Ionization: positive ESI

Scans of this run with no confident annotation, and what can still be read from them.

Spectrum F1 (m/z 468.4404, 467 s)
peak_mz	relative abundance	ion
57.0703	4	C4H9+
62.0604	20	C2H8NO+
71.0858	1
81.0699	4	C6H9+
83.0856	3
84.0808	4	C5H10N+
85.0648	8	C5H9O+
95.0854	2
102.0913	23	C5H12NO+
123.1168	5	C9H15+
128.1072	2
184.1690	1
311.2935	54	C20H39O2+
312.2972	6
328.3204	11	C20H42NO2+
329.3241	1
368.3523	72	C23H46NO2+
369.3554	10
412.3786	1
468.4408	100	C29H58NO3+ precursor
Interpretation: [M+H]+ of C29H57NO3; probably CCCCCCCCCCCCCCCCCC(=O)OCCN1C(C)(C)CC(O)CC1(C)C or a near isomer.
Structure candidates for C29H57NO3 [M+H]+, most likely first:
  CCCCCCCCCCCCCCCCCC(=O)OCCN1C(C)(C)CC(O)CC1(C)C, p=72%
  something else, p=28%

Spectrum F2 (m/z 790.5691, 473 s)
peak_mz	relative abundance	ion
57.0339	8	C3H5O+
57.0703	21	C4H9+
60.0811	2
71.0858	21	C5H11+
81.0699	2
85.1012	15	C6H13+
86.0965	46	C5H12N+
87.0998	4
124.9996	5
146.9817	35	C2H5NaO4P+
184.0733	100
185.0769	30
186.0777	24
187.0813	3
447.3458	2
585.5233	2
607.5048	7
608.5105	2
731.4979	11	C41H73NaO7P+
732.5005	3
790.5688	3	C44H82NNaO7P+ precursor
Interpretation: Ion formula probably C44H82NNaO7P+.

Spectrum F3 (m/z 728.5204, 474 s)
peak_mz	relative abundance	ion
57.0704	10	C4H9+
61.0902	2
67.0547	3
69.0140	2
71.0733	2
71.0858	10	C5H11+
75.0682	2
81.0700	9	C6H9+
83.0857	3
85.1011	3
86.0965	43	C5H12N+
87.1000	2
95.0855	11	C7H11+
109.1010	8	C8H13+
135.9129	2
146.9818	100	C2H5NaO4P+
184.0732	31
337.2733	4	C21H37O3+
447.3445	3
523.4702	13
545.4544	17
669.4493	10
728.5237	4	C38H76NNaO8P+ precursor
Interpretation: Ion C38H76NNaO8P+, likely [M+Na]+ of C38H76NO8P; structure open.

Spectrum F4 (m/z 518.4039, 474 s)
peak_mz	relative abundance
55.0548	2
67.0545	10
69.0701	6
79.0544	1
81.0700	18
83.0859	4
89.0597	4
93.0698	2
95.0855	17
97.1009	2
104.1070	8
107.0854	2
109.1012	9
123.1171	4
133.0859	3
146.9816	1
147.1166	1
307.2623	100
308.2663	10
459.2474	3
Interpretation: Ion C28H56NO7+, likely [M+NH4]+ of C28H52O7; structure open. Much of the strong signal is not assigned to this ion.

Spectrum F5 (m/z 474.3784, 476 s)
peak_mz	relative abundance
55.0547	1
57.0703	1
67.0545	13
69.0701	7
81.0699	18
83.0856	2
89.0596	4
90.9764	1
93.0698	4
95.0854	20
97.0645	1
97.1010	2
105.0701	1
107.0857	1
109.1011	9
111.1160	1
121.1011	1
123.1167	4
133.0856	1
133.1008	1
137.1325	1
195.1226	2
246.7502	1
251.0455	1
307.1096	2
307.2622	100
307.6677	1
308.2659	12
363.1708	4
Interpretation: Ion formula C26H52NO6+; adduct and structure open. May be an in-source fragment. Much of the strong signal is not assigned to this ion.

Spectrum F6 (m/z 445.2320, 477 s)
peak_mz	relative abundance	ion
116.9922	2
373.2114	100	C17H35NaO5P+
374.2151	11
445.2323	67	C20H39NaO7P+ precursor
Interpretation: Ion formula probably C20H39NaO7P+. A better scan would help confirm this.

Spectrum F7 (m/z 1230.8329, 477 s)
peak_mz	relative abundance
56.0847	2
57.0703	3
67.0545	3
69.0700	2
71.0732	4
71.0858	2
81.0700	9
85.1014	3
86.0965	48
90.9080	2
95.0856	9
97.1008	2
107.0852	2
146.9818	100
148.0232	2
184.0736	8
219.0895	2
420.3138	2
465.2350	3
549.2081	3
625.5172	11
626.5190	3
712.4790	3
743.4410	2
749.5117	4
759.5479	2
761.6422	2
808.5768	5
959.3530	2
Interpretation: Low-mass fragments fit 95.0856 C7H11+, 86.0965 C5H12N+, 81.0700 C6H9+.

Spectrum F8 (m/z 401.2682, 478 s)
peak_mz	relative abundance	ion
67.0544	21	C5H7+
79.0542	29	C6H7+
81.0700	34	C6H9+
91.0542	29	C7H7+
93.0699	47	C7H9+
95.0855	43	C7H11+
105.0696	12	C8H9+
107.0858	38	C8H11+
109.1010	26	C8H13+
119.0853	42	C9H11+
121.1011	37	C9H13+
129.0696	10	C10H9+
131.0853	33	C10H11+
133.1011	48	C10H13+
135.0803	25	C9H11O+
135.1167	26	C10H15+
145.1012	36	C11H13+
147.1165	36	C11H15+
149.1326	22	C11H17+
159.1166	21	C12H15+
161.1321	33	C12H17+
169.1007	12	C13H13+
171.1168	12	C13H15+
173.1322	30	C13H17+
175.1476	29	C13H19+
187.1112	12	C13H15O+
187.1480	21	C14H19+
201.1631	20	C15H21+
211.1473	11	C16H19+
213.1632	11	C16H21+
215.1793	26	C16H23+
269.2260	31	C20H29+
293.2256	44	C22H29+
311.2354	61
329.2452	12
401.2684	100	C25H37O4+ precursor
Interpretation: Ion formula C25H37O4+; adduct and structure open.

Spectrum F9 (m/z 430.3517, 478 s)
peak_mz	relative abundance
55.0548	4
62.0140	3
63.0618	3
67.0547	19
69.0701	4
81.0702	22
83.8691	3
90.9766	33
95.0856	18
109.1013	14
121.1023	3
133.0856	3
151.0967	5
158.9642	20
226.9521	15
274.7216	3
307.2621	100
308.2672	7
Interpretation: Ion formula C24H48NO5+; adduct and structure open. A better scan would help confirm this. Much of the strong signal is not assigned to this ion.

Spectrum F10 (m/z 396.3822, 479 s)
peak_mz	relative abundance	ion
55.0547	5	C4H7+
64.0495	4
69.0701	25	C5H9+
73.9266	4
83.0857	22	C6H11+
95.0855	4	C7H11+
97.1010	21	C7H13+
105.9802	5
105.9934	4
154.1539	4
202.9888	5
233.9642	4
246.8646	4
337.3097	100	C22H41O2+
338.3143	9
396.3839	63	C25H50NO2+ precursor
Interpretation: Ion C25H50NO2+, likely [M]+ of C25H50NO2; structure open.

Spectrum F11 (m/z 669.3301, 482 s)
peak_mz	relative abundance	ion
52.0575	5
57.0703	6	C4H9+
66.0691	4
71.0850	7	C5H11+
83.0493	47	C5H7O+
95.9953	5
147.1167	5	C11H15+
181.0261	100	C5H10O5P+
189.0318	11	C7H10O4P+
227.0481	12
313.1192	35	C15H22O5P+
369.1825	53	C19H30O5P+
557.2039	8
613.2687	31	C30H47O9P2+
669.3320	21	C34H55O9P2+ precursor
Interpretation: Ion C34H55O9P2+, likely [M+H]+ of C34H54O9P2; structure open.
Structure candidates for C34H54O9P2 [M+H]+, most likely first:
  COP(=O)(OCC1(CO)COP(=O)(Oc2ccc(C(C)(C)C)cc2C(C)(C)C)OC1)Oc1ccc(C(C)(C)C)cc1C(C)(C)C (in silico), p=19%
  something else, p=81%

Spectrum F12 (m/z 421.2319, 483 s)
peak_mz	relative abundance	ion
86.0963	6
100.8751	2
115.9468	1
116.9927	2
118.8859	2
122.9221	1
155.0091	2
167.9959	1
335.1656	2
349.2113	100	C15H35NaO5P+
350.2140	10
421.2324	94	C18H39NaO7P+ precursor
Interpretation: Ion formula probably C18H39NaO7P+. A better scan would help confirm this.
Structure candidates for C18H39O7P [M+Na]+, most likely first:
  Tri(butoxyethyl)phosphate, CCCCOCCOP(=O)(OCCOCCCC)OCCOCCCC, p=11%
  something else, p=89%

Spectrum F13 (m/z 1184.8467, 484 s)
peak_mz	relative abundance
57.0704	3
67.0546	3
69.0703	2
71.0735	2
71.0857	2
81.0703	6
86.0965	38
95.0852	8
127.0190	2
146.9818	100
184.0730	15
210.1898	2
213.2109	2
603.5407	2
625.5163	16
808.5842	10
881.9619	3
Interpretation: Low-mass fragments fit 95.0852 C7H11+, 86.0965 C5H12N+, 81.0703 C6H9+.

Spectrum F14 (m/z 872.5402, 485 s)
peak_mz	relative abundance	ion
67.0547	4	C5H7+
71.0857	5	C5H11+
81.0700	6	C6H9+
86.0965	63	C5H12N+
91.0544	4	C7H7+
93.0698	4
95.0853	4	C7H11+
114.0651	3
146.9817	100	C2H5NaO4P+
162.9559	6
184.0735	15
460.9493	3
461.6749	3
621.4868	32
657.6076	3
697.8029	3
724.2812	3
745.4789	7
804.5565	6
Interpretation: Ion formula probably C47H80NNaO10P+. This ion alone may not settle the call.

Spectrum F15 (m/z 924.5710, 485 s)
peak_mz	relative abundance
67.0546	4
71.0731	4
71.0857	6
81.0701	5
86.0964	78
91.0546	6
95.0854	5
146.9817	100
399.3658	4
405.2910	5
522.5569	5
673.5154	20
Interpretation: Low-mass fragments fit 91.0546 C7H7+, 86.0964 C5H12N+, 71.0857 C5H11+.
